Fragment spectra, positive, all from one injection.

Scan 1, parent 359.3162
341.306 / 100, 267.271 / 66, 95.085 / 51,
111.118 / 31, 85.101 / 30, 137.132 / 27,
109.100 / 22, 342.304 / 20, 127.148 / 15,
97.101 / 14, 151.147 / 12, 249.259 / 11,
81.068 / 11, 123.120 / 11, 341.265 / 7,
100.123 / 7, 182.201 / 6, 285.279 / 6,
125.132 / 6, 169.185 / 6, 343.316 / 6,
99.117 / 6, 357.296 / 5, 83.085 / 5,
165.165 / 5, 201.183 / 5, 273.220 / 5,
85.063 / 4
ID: Probably MG 18:0, C21H42O4, as [M+H]+. Elutes at 6.5 min.
Peaks:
83.085: C6H11+
85.101: C6H13+
95.085: C7H11+
97.101: C7H13+
99.117: C7H15+
111.118: C8H15+
125.132: C9H17+
127.148: C9H19+
137.132: C10H17+
165.165: C12H21+ (C9H22O4 lost)
249.259: C18H33+ (C3H10O4 lost)
285.279: C18H37O2+ (C3H6O2 lost)
341.306: C21H41O3+ (H2O lost)

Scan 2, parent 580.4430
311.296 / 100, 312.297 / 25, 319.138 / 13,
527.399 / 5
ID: [M+NH4]+ of C30H58O9; a weak lead is CCCCCCCCCCCCCCCCCC(=O)OCCOCCOCCOCCOCCOCC(=O)O or something close to it. Elutes at 6.5 min.
Candidates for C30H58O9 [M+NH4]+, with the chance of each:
CCCCCCCCCCCCCCCCCC(=O)OCCOCCOCCOCCOCCOCC(=O)O, p=0.68
not listed, p=0.32
Peaks:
311.296: C20H39O2+
319.138: C14H23O8+

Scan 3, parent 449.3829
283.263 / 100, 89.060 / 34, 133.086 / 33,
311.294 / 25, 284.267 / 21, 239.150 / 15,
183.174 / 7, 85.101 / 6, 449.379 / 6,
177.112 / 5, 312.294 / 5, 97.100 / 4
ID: The ion is C25H53O6+. Much of the strong signal is not assigned to this ion. Elutes at 5.9 min.

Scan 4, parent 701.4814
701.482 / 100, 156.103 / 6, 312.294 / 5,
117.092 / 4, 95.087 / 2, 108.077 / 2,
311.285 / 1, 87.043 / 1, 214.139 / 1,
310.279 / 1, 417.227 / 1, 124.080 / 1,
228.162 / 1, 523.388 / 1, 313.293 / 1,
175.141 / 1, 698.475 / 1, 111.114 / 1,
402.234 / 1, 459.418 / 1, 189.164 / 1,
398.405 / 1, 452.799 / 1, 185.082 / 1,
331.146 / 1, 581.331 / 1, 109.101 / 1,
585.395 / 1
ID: Best ion formula, uncertain: C36H70NaO11+. This scan alone may not settle the call. Elutes at 6.8 min.

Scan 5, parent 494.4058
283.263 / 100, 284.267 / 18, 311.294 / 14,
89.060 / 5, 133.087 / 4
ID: The ion is C26H56NO7+. Much of the strong signal is not assigned to this ion. Elutes at 5.9 min.

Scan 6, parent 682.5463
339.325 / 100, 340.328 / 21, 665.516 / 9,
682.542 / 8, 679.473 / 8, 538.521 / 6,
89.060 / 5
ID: Ion C36H76NO10+, likely [M+NH4]+ of C36H72O10; structure open. This ion alone may not settle the call. Elutes at 7.0 min.
Peaks:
339.325: C22H43O2+
538.521: C34H68NO3+ (C2H8O7 lost)
682.542: C36H76NO10+ precursor

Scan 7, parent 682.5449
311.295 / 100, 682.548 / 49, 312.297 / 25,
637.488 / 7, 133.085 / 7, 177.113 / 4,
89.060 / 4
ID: [M+NH4]+ of C36H72O10; a weak lead is CCCCCCCCCCCCCCCCCC(=O)OCCOCCOCCOCCOCCOCCOCCOCCOCC or something close to it. Elutes at 6.3 min.
Candidates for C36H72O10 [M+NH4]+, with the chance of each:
CCCCCCCCCCCCCCCCCC(=O)OCCOCCOCCOCCOCCOCCOCCOCCOCC, p=0.68
CCCCCCCCC=CCCCCCCCCOCCOCCOCCOCCOCCOCCOCCOCCOCCO, p=0.04
not listed, p=0.28
Peaks:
311.295: C20H39O2+
637.488: C34H69O10+ (C2H7N lost)
682.548: C36H76NO10+ precursor

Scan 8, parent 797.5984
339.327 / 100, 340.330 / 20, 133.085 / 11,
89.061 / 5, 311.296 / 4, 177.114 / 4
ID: Best ion formula, uncertain: C42H85O13+. Elutes at 6.8 min.
Peaks:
133.085: C6H13O3+
311.296: C20H39O2+
339.327: C22H43O2+

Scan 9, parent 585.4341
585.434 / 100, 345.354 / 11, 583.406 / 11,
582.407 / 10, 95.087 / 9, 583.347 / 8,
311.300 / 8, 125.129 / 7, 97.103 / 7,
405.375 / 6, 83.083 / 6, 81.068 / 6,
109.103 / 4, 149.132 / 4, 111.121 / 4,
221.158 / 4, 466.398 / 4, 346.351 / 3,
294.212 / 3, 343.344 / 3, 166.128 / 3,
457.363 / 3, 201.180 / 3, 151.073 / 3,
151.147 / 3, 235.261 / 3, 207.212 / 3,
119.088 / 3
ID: By mass alone: 149.132 C11H17+. Elutes at 7.0 min.

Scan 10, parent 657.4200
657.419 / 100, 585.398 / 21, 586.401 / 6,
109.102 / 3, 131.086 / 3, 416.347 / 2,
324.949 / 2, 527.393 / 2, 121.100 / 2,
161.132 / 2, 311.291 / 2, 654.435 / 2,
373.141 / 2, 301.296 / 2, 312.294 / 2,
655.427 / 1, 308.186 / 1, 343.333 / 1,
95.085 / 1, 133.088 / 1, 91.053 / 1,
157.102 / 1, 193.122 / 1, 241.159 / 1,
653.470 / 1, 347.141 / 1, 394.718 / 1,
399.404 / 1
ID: By mass alone: 161.132 C12H17+, 157.102 C12H13+, 131.086 C10H11+, 109.102 C8H13+, 95.085 C7H11+. Elutes at 6.8 min.

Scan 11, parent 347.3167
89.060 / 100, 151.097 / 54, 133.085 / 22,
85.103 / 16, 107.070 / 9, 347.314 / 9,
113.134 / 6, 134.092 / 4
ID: [M+H]+ of C20H42O4; probably 2-[2-(2-tetradecoxyethoxy)ethoxy]ethanol, CCCCCCCCCCCCCCOCCOCCOCCO or a near isomer. Class: Organooxygen compounds. Elutes at 5.8 min.
Candidates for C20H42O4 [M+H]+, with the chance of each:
2-[2-(2-tetradecoxyethoxy)ethoxy]ethanol, CCCCCCCCCCCCCCOCCOCCOCCO, p=0.72
not listed, p=0.28
Peaks:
107.070: C4H11O3+
151.097: C6H15O4+ (C14H28 lost)
347.314: C20H43O4+ precursor

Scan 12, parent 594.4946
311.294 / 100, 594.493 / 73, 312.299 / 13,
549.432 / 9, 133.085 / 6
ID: [M+NH4]+ of C32H64O8; a weak lead is CCCCCCCCCCCCCCCCCC(=O)OCCOCCOCCOCCOCCOCCOCC or something close to it. Class: Fatty Acyls. Elutes at 6.5 min.
Candidates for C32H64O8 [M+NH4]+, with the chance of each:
CCCCCCCCCCCCCCCCCC(=O)OCCOCCOCCOCCOCCOCCOCC, p=0.62
CCCCCCCCC=CCCCCCCCCOCCOCCOCCOCCOCCOCCOCCO, p=0.05
not listed, p=0.33
Peaks:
311.294: C20H39O2+
594.493: C32H68NO8+ precursor

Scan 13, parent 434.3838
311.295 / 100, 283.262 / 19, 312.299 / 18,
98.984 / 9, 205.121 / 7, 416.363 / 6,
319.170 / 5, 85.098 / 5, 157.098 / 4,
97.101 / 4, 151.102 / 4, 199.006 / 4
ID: Ion C24H52NO5+, likely [M+NH4]+ of C24H48O5; structure open. Much of the strong signal is not assigned to this ion. Elutes at 6.9 min.

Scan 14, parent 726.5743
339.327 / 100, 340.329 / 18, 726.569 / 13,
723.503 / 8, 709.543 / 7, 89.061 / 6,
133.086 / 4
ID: Ion C38H80NO11+, likely [M+NH4]+ of C38H76O11; structure open. Elutes at 6.9 min.
Candidates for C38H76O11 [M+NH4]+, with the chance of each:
CCCCCCCCC=CCCCCCCCCOCCOCCOCCOCCOCCOCCOCCOCCOCCOCCO, p=0.23
CCCCCCCCCCCCCCCCCCCC(=O)OCCOCCOCCOCCOCCOCCOCCOCCOCCO (in silico), p=0.11
not listed, p=0.66
Peaks:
339.327: C22H43O2+
709.543: C38H77O11+ (NH3 lost)
726.569: C38H80NO11+ precursor

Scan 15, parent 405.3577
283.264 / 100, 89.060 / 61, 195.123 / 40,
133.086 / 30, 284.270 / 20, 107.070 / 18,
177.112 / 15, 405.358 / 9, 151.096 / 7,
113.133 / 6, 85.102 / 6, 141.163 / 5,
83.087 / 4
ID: Best ion formula, uncertain: C23H49O5+. Class: Organooxygen compounds. Elutes at 6.1 min.
Peaks:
107.070: C4H11O3+
113.133: C8H17+
141.163: C10H21+
151.096: C6H15O4+
195.123: C8H19O5+
405.358: C23H49O5+ precursor

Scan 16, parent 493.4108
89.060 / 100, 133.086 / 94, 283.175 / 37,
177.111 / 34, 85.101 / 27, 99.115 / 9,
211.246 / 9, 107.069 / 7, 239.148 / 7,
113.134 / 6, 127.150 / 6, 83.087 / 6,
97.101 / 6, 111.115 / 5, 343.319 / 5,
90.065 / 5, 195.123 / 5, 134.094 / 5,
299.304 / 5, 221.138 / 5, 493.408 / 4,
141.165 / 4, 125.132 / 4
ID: [M+H]+ of C27H56O7; a weak lead is CCCCCCCCCCCCCCCOCCOCCOCCOCCOCCOCCO or something close to it. Class: Organooxygen compounds. Elutes at 5.8 min.
Candidates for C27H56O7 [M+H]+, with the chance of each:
CCCCCCCCCCCCCCCOCCOCCOCCOCCOCCOCCO, p=0.53
not listed, p=0.47
Peaks:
85.101: C6H13+
97.101: C7H13+
125.132: C9H17+
195.123: C8H19O5+
239.148: C10H23O6+
283.175: C12H27O7+
343.319: C21H43O3+ (C6H14O4 lost)
493.408: C27H57O7+ precursor

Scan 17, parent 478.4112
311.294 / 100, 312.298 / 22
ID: The ion is C26H56NO6+. Much of the strong signal is not assigned to this ion. Elutes at 6.7 min.

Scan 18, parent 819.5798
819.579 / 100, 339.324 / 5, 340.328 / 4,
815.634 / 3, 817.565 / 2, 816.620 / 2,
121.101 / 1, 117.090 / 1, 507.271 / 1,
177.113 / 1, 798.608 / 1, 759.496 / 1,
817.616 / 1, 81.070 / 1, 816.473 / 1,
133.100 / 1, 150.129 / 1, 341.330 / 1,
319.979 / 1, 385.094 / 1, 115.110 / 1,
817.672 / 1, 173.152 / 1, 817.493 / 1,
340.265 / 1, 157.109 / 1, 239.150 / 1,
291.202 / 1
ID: Best ion formula, uncertain: C42H84NaO13+. This ion alone may not settle the call. Elutes at 6.8 min.

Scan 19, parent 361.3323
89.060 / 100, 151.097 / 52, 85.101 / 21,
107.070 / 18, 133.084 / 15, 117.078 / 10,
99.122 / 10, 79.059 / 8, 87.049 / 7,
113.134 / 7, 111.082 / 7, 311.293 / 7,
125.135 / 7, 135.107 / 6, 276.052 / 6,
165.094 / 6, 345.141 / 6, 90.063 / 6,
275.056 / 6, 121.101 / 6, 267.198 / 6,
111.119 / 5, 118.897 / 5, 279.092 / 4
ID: By mass alone: 121.101 C9H13+, 107.070 C4H11O3+, 89.060 C4H9O2+, 85.101 C6H13+. Elutes at 6.2 min.

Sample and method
Source: Homo sapiens
Acquired on: maXis
Method: maXis QTOF LC-MS
Study: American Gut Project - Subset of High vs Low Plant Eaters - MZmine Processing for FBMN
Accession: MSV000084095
